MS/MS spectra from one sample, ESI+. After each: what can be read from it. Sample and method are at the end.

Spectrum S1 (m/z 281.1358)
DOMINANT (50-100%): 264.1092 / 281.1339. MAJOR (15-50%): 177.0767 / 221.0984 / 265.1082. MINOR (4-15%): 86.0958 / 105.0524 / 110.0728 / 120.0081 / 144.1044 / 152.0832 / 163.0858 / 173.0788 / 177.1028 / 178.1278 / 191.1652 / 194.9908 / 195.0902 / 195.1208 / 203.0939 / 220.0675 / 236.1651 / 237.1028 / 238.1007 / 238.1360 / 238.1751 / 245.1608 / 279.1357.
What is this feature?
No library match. Formula candidates: C11H25N2O2S2+, score 0.12. Losses from the precursor: NH3 to 264.1092. Fragments with one fitting formula: 86.0958 C5H12N+. Eluted at 2.1 min.

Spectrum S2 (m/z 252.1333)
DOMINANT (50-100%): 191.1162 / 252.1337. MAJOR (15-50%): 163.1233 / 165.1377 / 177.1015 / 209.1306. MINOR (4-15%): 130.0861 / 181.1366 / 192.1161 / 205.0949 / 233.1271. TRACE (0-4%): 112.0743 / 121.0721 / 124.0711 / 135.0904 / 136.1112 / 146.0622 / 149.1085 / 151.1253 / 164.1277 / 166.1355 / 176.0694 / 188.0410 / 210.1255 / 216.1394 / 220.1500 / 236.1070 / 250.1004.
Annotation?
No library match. Formula: undetermined. Losses from the precursor: C2H5NO2 to 177.1015. Fragments with one fitting formula: 165.1377 C10H17N2+, 136.1112 C9H14N+, 135.0904 C8H11N2+, 130.0861 C6H12NO2+. Eluted at 2.3 min.

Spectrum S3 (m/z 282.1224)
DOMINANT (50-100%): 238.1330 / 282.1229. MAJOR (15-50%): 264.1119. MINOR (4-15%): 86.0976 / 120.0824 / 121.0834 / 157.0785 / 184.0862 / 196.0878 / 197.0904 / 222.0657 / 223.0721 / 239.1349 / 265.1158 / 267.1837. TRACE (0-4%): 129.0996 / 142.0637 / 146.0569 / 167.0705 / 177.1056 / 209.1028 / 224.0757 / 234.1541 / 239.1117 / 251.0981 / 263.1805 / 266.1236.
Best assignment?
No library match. Formula candidates: C16H16N3O2+, score 0.45. Losses from the precursor: H2O to 264.1119, CO2 to 238.1330. Eluted at 2.6 min.

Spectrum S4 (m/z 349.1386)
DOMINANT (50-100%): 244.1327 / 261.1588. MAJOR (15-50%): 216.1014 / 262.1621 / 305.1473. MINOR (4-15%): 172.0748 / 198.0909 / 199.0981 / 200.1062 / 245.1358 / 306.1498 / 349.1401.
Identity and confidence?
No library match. Formula candidates: C17H21N2O6+, score 0.61. The first would be C17H20N2O6 as [M+H]+. Assuming C17H21N2O6+: fragment formulas: 305.1473 C16H21N2O4+, 261.1588 C15H21N2O2+, 244.1327 C15H18NO2+, 216.1014 C13H14NO2+, 200.1062 C13H14NO+, 198.0909 C13H12NO+, 172.0748 C11H10NO+. Losses from the precursor: CO2 to 305.1473. Eluted at 2.2 min.

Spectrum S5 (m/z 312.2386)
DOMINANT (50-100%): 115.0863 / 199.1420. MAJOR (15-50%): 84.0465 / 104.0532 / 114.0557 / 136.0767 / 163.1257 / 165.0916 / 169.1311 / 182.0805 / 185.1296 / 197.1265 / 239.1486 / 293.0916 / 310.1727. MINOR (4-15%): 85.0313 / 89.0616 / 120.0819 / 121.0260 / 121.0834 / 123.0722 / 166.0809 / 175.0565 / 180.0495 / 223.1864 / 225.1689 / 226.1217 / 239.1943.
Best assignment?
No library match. Formula: undetermined. Fragments with one fitting formula: 115.0863 C5H11N2O+. Eluted at 1.9 min.

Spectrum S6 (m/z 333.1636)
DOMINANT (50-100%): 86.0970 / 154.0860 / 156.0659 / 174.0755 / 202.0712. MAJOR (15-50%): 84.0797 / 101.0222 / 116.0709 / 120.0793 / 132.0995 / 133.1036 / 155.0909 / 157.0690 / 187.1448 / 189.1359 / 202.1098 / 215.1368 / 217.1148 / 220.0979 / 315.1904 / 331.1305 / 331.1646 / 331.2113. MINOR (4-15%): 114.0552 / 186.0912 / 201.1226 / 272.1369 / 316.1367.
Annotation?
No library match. Formula: undetermined. Losses from the precursor: NH3 to 316.1367. Fragments with one fitting formula: 154.0860 C8H12NO2+, 116.0709 C5H10NO2+, 114.0552 C5H8NO2+, 101.0222 C4H5O3+, 84.0797 C5H10N+. Eluted at 2.5 min.

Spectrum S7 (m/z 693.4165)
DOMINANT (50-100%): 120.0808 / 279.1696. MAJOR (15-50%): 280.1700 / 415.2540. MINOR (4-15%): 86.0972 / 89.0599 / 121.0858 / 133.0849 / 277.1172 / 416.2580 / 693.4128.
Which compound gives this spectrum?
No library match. Formula candidates: C33H61N2O13+, score 0.09. Fragments with one fitting formula: 120.0808 C8H10N+, 89.0599 C4H9O2+. Eluted at 2.6 min.

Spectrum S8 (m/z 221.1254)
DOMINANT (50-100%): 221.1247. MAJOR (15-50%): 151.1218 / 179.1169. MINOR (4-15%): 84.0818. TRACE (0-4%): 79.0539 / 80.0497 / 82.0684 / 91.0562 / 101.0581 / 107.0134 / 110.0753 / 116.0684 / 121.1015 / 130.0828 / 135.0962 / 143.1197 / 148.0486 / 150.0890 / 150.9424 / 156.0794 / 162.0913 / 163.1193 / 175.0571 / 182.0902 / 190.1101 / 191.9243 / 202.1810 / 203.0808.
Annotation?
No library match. Formula: undetermined. Fragments with one fitting formula: 151.1218 C9H15N2+, 121.1015 C9H13+, 80.0497 C5H6N+. Eluted at 2.3 min.

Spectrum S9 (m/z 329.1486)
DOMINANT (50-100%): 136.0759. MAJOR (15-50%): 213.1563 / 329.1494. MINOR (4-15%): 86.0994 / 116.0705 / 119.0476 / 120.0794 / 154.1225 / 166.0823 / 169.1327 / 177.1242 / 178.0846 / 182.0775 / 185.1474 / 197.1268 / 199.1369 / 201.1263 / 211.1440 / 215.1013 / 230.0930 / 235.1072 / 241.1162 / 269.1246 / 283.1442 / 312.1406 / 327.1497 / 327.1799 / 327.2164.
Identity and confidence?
Likely formula C18H20N2O4 ([M+H]+, ion C18H21N2O4+). Eluted at 2.6 min.
Fragment ions: 329.1494: C18H21N2O4+ (precursor); 283.1442: C17H19N2O2+ (loss of CH2O2); 235.1072: C12H15N2O3+ (loss of C6H6O); 215.1013: C9H15N2O4+ (loss of C9H6); 201.1263: C14H17O+ (loss of C4H4N2O3); 154.1225: C9H16NO+ (loss of C9H5NO3); 136.0759: C8H10NO+ (loss of C10H11NO3); 116.0705: C5H10NO2+

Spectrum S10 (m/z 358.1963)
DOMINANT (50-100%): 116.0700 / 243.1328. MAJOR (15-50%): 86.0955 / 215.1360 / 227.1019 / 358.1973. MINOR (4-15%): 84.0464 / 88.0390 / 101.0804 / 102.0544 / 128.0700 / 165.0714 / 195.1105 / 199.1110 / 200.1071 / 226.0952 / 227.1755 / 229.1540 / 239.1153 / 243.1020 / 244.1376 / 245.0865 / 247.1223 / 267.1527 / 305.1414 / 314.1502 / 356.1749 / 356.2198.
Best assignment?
Likely formula C16H27N3O6 ([M+H]+, ion C16H28N3O6+). Class: Carboxylic acids and derivatives. Eluted at 2.1 min.
Fragment ions: 358.1973: C16H28N3O6+ (precursor); 243.1328: C11H19N2O4+ (loss of C5H9NO2); 243.1020: C15H15O3+ (loss of CH13N3O3); 229.1540: C11H21N2O3+ (loss of C5H7NO3); 227.1755: C12H23N2O2+ (loss of C4H5NO4); 227.1019: C10H15N2O4+ (loss of C6H13NO2); 200.1071: C13H14NO+ (loss of C3H14N2O5); 199.1110: C14H15O+ (loss of C2H13N3O5); 128.0700: C6H10NO2+; 116.0700: C5H10NO2+; 102.0544: C4H8NO2+; 88.0390: C3H6NO2+; 86.0955: C5H12N+
Ranked candidates for C16H27N3O6 [M+H]+: Ile-Glu-Pro, CCC(C)C(N)C(=O)NC(CCC(=O)O)C(=O)N1CCCC1C(=O)O (14%); Glu-Ile-Pro, CCC(C)C(NC(=O)C(N)CCC(=O)O)C(=O)N1CCCC1C(=O)O (12%); Glu-Leu-Pro, CC(C)CC(NC(=O)C(N)CCC(=O)O)C(=O)N1CCCC1C(=O)O (7%); Leu-Glu-Pro, CC(C)CC(N)C(=O)NC(CCC(=O)O)C(=O)N1CCCC1C(=O)O (6%); not listed (61%)

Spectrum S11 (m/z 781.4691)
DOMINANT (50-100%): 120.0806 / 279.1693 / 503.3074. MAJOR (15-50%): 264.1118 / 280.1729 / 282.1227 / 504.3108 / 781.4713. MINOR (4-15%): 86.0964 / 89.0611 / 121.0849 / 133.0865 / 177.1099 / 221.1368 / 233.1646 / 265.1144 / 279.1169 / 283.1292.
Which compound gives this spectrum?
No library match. Formula: undetermined. Fragments with one fitting formula: 120.0806 C8H10N+, 86.0964 C5H12N+. Eluted at 2.8 min.

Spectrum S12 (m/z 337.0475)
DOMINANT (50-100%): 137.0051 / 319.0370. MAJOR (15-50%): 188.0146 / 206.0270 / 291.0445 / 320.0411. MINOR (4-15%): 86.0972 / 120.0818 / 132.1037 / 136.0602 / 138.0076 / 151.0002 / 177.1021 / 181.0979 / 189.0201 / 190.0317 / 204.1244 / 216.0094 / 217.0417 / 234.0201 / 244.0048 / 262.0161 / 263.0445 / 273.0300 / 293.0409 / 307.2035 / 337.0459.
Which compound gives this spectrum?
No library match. Formula: undetermined. Losses from the precursor: H2O to 319.0370, CH2O2 + H2O to 273.0300, C2H5NO2 to 262.0161. Eluted at 2.9 min.

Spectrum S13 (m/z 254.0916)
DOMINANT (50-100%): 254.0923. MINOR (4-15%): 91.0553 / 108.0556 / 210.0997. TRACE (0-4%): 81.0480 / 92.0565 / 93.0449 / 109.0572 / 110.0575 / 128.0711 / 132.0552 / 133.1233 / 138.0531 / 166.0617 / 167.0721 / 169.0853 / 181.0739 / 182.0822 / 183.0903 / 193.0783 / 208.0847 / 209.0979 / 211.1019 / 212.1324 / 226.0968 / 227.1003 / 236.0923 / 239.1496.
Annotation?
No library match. Formula: undetermined. Losses from the precursor: CO to 226.0968, CH2O2 to 208.0847. Fragments with one fitting formula: 132.0552 C7H6N3+, 128.0711 C6H10NO2+, 93.0449 C5H5N2+. Eluted at 3.2 min.

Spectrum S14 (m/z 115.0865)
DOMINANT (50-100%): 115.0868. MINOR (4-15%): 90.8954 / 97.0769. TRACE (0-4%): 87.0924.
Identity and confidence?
Likely formula C5H10N2O ([M+H]+, ion C5H11N2O+). Eluted at 2.4 min.

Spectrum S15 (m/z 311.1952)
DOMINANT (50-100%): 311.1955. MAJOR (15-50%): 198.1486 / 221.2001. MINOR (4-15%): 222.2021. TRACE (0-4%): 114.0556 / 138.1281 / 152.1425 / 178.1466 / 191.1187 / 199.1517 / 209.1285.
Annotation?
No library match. Formula candidates: C16H27N2O4+, score 0.24. Fragments with one fitting formula: 138.1281 C9H16N+. Eluted at 2.9 min.

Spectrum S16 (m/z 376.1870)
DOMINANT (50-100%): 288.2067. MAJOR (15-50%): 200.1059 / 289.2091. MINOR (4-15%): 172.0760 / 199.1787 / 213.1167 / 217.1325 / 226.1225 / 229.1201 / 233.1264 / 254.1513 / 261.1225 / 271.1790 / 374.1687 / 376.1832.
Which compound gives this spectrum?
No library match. Formula candidates: C19H26N3O5+, score 0.22. Eluted at 2.0 min.

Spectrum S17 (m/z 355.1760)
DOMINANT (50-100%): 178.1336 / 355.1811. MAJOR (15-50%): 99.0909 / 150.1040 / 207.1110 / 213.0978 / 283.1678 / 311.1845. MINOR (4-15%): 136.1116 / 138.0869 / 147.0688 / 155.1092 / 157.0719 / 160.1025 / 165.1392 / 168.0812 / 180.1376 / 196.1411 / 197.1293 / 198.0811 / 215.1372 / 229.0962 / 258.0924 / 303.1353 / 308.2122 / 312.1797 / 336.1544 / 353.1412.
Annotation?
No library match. Formula candidates: C19H23N4O3+, score 0.51. The first would be C19H22N4O3 as [M+H]+. Assuming C19H23N4O3+: assigned ions: 311.1845 C18H23N4O+, 229.0962 C13H13N2O2+, 213.0978 C8H13N4O3+, 178.1336 C10H16N3+, 168.0812 C12H10N+, 157.0719 C5H9N4O2+, 138.0869 C3H12N3O3+, 136.1116 C9H14N+, 99.0909 C5H11N2+. Losses from the precursor: CO2 to 311.1845. Eluted at 2.2 min.

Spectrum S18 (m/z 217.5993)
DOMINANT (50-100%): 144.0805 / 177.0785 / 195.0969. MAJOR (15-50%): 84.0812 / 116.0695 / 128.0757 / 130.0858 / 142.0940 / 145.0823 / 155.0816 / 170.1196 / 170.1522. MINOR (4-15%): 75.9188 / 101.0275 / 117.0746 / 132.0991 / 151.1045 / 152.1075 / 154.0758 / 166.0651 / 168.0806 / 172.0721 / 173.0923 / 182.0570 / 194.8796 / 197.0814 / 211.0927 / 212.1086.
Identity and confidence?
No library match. Formula: undetermined. Eluted at 2.1 min.

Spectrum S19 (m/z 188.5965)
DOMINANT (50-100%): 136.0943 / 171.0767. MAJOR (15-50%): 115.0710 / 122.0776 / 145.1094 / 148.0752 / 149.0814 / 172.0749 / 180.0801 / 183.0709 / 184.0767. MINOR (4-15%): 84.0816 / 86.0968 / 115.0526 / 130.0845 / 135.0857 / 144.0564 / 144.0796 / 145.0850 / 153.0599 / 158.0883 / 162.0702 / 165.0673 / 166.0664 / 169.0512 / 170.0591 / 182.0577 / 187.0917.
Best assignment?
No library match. Formula: undetermined. Eluted at 2.0 min.

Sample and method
Organism: Homo sapiens
MS platform: maXis
Study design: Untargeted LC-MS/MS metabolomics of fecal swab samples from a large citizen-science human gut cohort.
Clinical group: unhealthy (not otherwise specified)
Material: feces
Extract: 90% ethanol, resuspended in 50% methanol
Title: AmericanGut3K dataset
Accession: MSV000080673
